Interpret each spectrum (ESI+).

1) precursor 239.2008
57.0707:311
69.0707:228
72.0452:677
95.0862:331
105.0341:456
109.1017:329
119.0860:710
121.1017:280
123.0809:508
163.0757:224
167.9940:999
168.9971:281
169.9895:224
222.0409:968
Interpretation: Ion C15H27O2+, likely [M+H]+ of C15H26O2; structure open. (p = 0.93). Retention 23.3 min.
Peaks: 57.0707 = C4H9+ (loss of C11H18O2) | 69.0707 = C5H9+ (loss of C10H18O2) | 95.0862 = C7H11+ (loss of C8H16O2) | 109.1017 = C8H13+ (loss of C7H14O2) | 119.0860 = C9H11+ (loss of C6H16O2) | 121.1017 = C9H13+ (loss of C6H14O2) | 123.0809 = C8H11O+ (loss of C7H16O)

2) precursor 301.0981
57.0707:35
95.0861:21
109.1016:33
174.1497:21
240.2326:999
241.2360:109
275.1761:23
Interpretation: Composition C14H18N2NaO2S+; not identified further. Another ion of the same compound would help confirm this. Some main peaks are unassigned, so the spectrum may be mixed. Retention 23.3 min.

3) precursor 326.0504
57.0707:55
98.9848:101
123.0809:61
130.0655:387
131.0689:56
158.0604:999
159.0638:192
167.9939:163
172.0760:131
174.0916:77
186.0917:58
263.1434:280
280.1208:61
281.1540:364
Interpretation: Small ions: 130.0655 C9H8N+, 123.0809 C8H11O+, 57.0707 C4H9+. No formula scored well. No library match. Retention 23.4 min.

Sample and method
Source given for the study: environmental samples
Sample: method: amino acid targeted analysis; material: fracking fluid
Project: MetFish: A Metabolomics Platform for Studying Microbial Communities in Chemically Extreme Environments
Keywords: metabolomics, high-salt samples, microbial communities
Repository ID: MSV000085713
